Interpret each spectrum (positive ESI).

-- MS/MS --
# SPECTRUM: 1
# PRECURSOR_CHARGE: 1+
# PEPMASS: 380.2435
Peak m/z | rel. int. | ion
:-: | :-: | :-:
72.081 | 531 | C4H10N+
81.070 | 373 | C6H9+
85.029 | 414 | C4H5O2+
86.097 | 401 | C5H12N+
95.086 | 347 | C7H11+
109.101 | 370 | C8H13+
119.086 | 524 | C9H11+
213.128 | 749 | 
222.040 | 655 | 
231.138 | 999 | C15H19O2+ (loss of C6H15NO3)
Annotation: Likely formula C21H33NO5 ([M+H]+, ion C21H34NO5+). RT 205 s.

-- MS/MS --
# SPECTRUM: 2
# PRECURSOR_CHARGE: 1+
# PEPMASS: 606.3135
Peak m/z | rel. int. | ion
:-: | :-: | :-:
70.066 | 918 | C4H8N+
86.097 | 236 | C5H12N+
89.060 | 536 | C4H9O2+
116.071 | 160 | C5H10NO2+
120.081 | 315 | C8H10N+
133.086 | 298 | C6H13O3+
177.055 | 443 | C10H9O3+
187.144 | 577 | C9H19N2O2+
215.140 | 191 | C10H19N2O3+
245.114 | 999 | C10H17N2O5+
Annotation: Likely formula C29H43N5O9 ([M+H]+, ion C29H44N5O9+). This scan alone may not settle the call. RT 158 s.
Chance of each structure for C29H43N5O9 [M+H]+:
CC(C)CC(NC(=O)C(NC(=O)CCC(N)C(=O)O)C(C)O)C(=O)NC(Cc1ccccc1)C(=O)N1CCCC1C(=O)O (in silico): 9%
CC(C)CC(NC(=O)C(NC(=O)C(N)CCC(=O)O)C(C)O)C(=O)NC(Cc1ccccc1)C(=O)N1CCCC1C(=O)O (in silico): 5%
none of these: 86%

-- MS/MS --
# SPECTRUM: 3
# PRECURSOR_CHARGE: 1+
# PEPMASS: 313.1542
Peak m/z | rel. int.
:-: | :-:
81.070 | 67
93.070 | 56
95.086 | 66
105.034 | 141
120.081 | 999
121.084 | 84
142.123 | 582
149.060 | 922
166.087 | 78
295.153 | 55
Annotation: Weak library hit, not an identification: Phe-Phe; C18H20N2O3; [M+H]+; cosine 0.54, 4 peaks. Tentative formulas, best first: C18H21N2O3+ (score 0.16, explains 92%). Low-mass fragments fit 166.087 C9H12NO2+, 142.123 C8H16NO+, 120.081 C8H10N+, 95.086 C7H11+, 93.070 C7H9+, 81.070 C6H9+. Commonly read as 120.081 (phenylalanine immonium), though other structures fit. RT 157 s.

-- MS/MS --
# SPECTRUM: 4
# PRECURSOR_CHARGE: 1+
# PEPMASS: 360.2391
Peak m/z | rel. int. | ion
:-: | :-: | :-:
81.070 | 172 | C6H9+
86.097 | 587 | C5H12N+
93.070 | 239 | C7H9+
95.086 | 160 | C7H11+
105.034 | 350 | C7H5O+
123.117 | 146 | C9H15+
132.102 | 462 | C6H14NO2+
133.101 | 245 | C10H13+
147.117 | 362 | C11H15+
163.076 | 999 | C10H11O2+ (loss of C8H23NO4)
Annotation: Best ion formula, uncertain: C18H34NO6+. Another ion of the same compound would help confirm this. RT 166 s.

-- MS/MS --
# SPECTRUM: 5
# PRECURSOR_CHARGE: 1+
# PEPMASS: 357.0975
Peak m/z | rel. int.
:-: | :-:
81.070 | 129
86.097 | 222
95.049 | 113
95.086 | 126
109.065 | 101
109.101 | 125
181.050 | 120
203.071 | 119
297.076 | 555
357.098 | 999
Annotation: Mass differences fit C2H4O2 to 297.076. Low-mass fragments fit 109.101 C8H13+, 109.065 C7H9O+, 95.086 C7H11+, 95.049 C6H7O+, 86.097 C5H12N+, 81.070 C6H9+. Commonly read as 86.097 (leucine or isoleucine immonium), though other structures fit. RT 179 s.

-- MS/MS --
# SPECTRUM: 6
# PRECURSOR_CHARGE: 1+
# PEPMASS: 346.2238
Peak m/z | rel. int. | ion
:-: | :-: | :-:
84.081 | 999 | C5H10N+
85.029 | 284 | C4H5O2+
129.102 | 145 | 
130.065 | 369 | C9H8N+
149.060 | 166 | C9H9O2+ (loss of C8H23NO4)
189.123 | 142 | 
241.134 | 557 | 
241.144 | 115 | C13H21O4+ (loss of C4H11NO2)
247.133 | 152 | C15H19O3+ (loss of C2H13NO3)
346.222 | 179 | C17H32NO6+ (precursor)
Annotation: Likely formula C17H31NO6 ([M+H]+, ion C17H32NO6+). Class: Fatty Acyls. This scan alone may not settle the call. RT 164 s.

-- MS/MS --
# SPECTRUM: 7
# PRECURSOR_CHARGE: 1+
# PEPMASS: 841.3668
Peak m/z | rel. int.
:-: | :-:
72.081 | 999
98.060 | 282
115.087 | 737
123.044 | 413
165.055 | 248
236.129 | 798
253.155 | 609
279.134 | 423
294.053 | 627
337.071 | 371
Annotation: Low-mass fragments fit 123.044 C7H7O2+, 115.087 C5H11N2O+, 98.060 C5H8NO+, 72.081 C4H10N+. RT 191 s.

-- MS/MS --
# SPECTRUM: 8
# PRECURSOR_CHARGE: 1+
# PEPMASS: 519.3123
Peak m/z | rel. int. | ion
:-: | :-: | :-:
81.070 | 401 | C6H9+
86.097 | 675 | C5H12N+
104.107 | 818 | C5H14NO+
109.101 | 377 | C8H13+
111.081 | 423 | C7H11O+
116.071 | 999 | C5H10NO2+
120.081 | 642 | C8H10N+
229.155 | 957 | C11H21N2O3+
257.150 | 602 | C12H21N2O4+
263.139 | 549 | C14H19N2O3+
Annotation: [M+NH4]+ of C25H43NO7S; probably CC(CC(=O)NCCS(=O)(=O)O)C1CCC2C3C(O)CC4CC(O)CCC4(C)C3CC(O)C12C or a near isomer. Class: Steroids and steroid derivatives. This scan alone may not settle the call. RT 193 s.
Chance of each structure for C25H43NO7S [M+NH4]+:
CC(CC(=O)NCCS(=O)(=O)O)C1CCC2C3C(O)CC4CC(O)CCC4(C)C3CC(O)C12C: 39%
CC12CCC(O)CC1CC(O)C1C2CC(O)C2(C)C(CCCC(=O)NCCS(=O)(=O)O)CCC12: 5%
none of these: 56%

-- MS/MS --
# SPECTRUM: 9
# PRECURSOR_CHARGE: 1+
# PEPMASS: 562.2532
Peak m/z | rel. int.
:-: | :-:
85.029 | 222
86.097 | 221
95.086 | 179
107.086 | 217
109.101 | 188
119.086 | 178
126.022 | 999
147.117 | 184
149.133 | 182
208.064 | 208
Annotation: Tentative formulas, best first: C22H44NO13S+ (score 0.12, explains 95%). Low-mass fragments fit 149.133 C11H17+, 147.117 C11H15+, 119.086 C9H11+, 109.101 C8H13+, 107.086 C8H11+, 95.086 C7H11+, 86.097 C5H12N+, 85.029 C4H5O2+. Commonly read as 86.097 (leucine or isoleucine immonium), though other structures fit. RT 197 s.

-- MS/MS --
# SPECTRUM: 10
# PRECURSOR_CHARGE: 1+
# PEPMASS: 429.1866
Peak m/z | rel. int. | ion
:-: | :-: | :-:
81.070 | 472 | C6H9+
95.086 | 488 | C7H11+
97.101 | 463 | C7H13+
107.086 | 466 | C8H11+
118.086 | 674 | C5H12NO2+
125.096 | 632 | C8H13O+
126.022 | 451 | C2H8NO3S+
277.217 | 568 | 
333.241 | 510 | 
429.186 | 999 | C18H34N2NaO4S2+ (precursor)
Annotation: Best ion formula, uncertain: C18H34N2NaO4S2+. Another ion of the same compound would help confirm this. RT 214 s.

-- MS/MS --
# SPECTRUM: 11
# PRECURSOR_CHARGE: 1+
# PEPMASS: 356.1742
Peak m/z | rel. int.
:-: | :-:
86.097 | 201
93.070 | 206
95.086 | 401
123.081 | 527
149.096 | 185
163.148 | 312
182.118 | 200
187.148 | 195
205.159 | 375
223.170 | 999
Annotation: Low-mass fragments fit 163.148 C12H19+, 149.096 C10H13O+, 123.081 C8H11O+, 95.086 C7H11+, 93.070 C7H9+, 86.097 C5H12N+. Commonly read as 86.097 (leucine or isoleucine immonium), though other structures fit. RT 157 s.

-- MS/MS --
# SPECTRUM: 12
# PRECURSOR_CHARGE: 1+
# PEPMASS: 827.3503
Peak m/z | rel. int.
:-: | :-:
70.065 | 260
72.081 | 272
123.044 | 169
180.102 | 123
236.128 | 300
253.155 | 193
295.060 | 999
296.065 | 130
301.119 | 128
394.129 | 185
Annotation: Low-mass fragments fit 123.044 C7H7O2+, 72.081 C4H10N+, 70.065 C4H8N+. Commonly read as 70.065 (proline immonium), though other structures fit. RT 168 s.

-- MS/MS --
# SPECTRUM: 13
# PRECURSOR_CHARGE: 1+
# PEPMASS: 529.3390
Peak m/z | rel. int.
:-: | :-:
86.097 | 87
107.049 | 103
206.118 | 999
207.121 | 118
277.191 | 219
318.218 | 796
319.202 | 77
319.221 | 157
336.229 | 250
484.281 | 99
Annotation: Tentative formulas, best first: C29H45N4O5+ (score 0.12, explains 89%). Low-mass fragments fit 107.049 C7H7O+, 86.097 C5H12N+. RT 175 s.

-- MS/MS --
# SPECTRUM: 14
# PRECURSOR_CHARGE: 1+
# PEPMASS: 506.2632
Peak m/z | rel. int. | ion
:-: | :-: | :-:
70.066 | 211 | C4H8N+
85.029 | 383 | C4H5O2+
86.097 | 190 | C5H12N+
95.086 | 96 | C7H11+
120.081 | 102 | C8H10N+
182.081 | 427 | C9H12NO3+
210.076 | 120 | C10H12NO4+
228.048 | 136 | 
295.166 | 290 | C15H23N2O4+
506.263 | 999 | C27H37N3NaO5+ (precursor)
Annotation: Tentatively CC(=O)NCCCCN(CCCNC(=O)CCc1ccc(O)cc1)C(=O)CCc1ccc(O)cc1 (C27H37N3O5, [M+Na]+). Another ion of the same compound would help confirm this. RT 176 s.

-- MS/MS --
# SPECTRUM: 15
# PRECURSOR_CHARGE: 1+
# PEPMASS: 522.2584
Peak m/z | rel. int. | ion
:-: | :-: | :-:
72.081 | 244 | C4H10N+
100.076 | 270 | C5H10NO+
116.071 | 903 | C5H10NO2+
118.086 | 941 | C5H12NO2+
120.081 | 744 | C8H10N+
177.055 | 330 | C10H9O3+
187.144 | 752 | C9H19N2O2+
215.139 | 443 | C10H19N2O3+
231.171 | 570 | C11H23N2O3+
263.139 | 999 | C14H19N2O3+
Annotation: Likely formula C27H37N3O6 ([M+Na]+, ion C27H37N3NaO6+). Another ion of the same compound would help confirm this. RT 167 s.

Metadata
Sample origin: Mus musculus
MS platform: Q Exactive
Preparation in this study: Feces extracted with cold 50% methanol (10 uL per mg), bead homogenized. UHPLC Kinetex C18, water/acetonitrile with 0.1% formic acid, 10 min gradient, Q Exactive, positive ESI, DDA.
Material: feces
Method: C18 positive mode DDA Q Exactive
Study: Maternal Infant Mouse Antibiotics
Keywords: antibiotics, milk
